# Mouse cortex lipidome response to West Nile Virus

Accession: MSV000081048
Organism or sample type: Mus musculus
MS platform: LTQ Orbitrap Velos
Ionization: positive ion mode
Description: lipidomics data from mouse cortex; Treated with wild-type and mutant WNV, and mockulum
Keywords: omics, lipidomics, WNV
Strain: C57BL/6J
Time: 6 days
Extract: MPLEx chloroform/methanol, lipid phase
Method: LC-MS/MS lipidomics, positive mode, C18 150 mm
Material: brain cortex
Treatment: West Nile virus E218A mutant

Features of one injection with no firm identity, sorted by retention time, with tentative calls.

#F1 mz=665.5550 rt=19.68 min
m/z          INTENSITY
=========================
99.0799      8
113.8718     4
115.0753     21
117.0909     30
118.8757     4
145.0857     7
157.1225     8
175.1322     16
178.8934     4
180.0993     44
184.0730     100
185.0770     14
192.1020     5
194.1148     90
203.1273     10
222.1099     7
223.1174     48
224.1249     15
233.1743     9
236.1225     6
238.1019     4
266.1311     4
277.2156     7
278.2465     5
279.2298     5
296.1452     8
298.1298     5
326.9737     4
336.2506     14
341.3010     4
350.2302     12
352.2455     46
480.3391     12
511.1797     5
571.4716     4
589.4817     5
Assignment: Small ions: 157.1225 C9H17O2+, 145.0857 C7H13O3+, 117.0909 C6H13O2+, 115.0753 C6H11O2+. Formula: undetermined. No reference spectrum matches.

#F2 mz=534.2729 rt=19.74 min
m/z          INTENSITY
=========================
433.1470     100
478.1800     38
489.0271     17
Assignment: Ion formula probably C34H36N3O3+. This scan alone may not settle the call. Much of the strong signal is not assigned to this ion.

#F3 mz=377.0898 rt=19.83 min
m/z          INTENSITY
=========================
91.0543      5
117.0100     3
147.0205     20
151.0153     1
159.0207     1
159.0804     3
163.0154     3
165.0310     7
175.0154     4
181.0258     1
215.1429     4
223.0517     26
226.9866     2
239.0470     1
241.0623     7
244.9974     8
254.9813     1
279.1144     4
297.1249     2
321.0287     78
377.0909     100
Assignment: Reads as metal adduct ion.

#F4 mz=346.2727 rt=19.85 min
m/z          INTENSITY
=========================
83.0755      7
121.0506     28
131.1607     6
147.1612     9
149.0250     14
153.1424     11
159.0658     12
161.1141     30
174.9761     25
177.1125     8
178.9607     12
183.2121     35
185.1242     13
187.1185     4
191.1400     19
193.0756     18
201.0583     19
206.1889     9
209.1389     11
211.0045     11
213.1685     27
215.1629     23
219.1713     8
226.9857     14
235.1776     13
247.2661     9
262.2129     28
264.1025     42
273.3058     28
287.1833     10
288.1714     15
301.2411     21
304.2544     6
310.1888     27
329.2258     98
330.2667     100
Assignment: Ion formula probably C22H36NO2+. Much of the strong signal is not assigned to this ion.

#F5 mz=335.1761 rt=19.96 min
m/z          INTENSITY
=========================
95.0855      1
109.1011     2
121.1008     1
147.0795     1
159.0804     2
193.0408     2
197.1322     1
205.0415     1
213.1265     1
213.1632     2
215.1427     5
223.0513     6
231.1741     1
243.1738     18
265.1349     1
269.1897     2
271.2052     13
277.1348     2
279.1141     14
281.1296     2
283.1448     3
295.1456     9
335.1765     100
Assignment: Mass differences fit C4H8 to 279.1141. Small ions: 121.1008 C9H13+, 109.1011 C8H13+, 95.0855 C7H11+. Candidate ion formulas, none certain: C20H28ClO2+ (score 0.37, explains 100%). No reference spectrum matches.

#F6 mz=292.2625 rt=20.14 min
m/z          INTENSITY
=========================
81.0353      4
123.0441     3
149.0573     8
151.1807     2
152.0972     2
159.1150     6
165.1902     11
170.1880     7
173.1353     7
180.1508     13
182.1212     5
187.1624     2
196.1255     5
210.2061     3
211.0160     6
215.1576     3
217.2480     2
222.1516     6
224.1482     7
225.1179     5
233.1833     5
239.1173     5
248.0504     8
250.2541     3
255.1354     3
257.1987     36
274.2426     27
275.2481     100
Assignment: Ion formula probably C19H34NO+. Much of the strong signal is not assigned to this ion.

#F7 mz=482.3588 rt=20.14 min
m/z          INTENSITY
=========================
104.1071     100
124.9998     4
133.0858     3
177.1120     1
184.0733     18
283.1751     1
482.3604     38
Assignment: Likely the lipid LPC O-16:0 (C24H52NO6P, [M+H]+).
Peak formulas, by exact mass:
482.3604 = C24H53NO6P+ precursor
184.0733 = C5H15NO4P+
104.1071 = C5H14NO+

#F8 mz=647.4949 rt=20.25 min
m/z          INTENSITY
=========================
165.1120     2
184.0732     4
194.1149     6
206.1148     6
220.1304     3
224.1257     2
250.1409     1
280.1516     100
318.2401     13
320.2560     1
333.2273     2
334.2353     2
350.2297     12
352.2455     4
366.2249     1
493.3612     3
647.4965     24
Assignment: Ion C36H68N2NaO6+, likely [M+Na]+ of C36H68N2O6; structure open.
Peak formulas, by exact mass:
647.4965 = C36H68N2NaO6+ precursor
350.2297 = C18H33NNaO4+
318.2401 = C18H33NNaO2+
280.1516 = C13H23NNaO4+
206.1148 = C10H17NNaO2+
194.1149 = C9H17NNaO2+
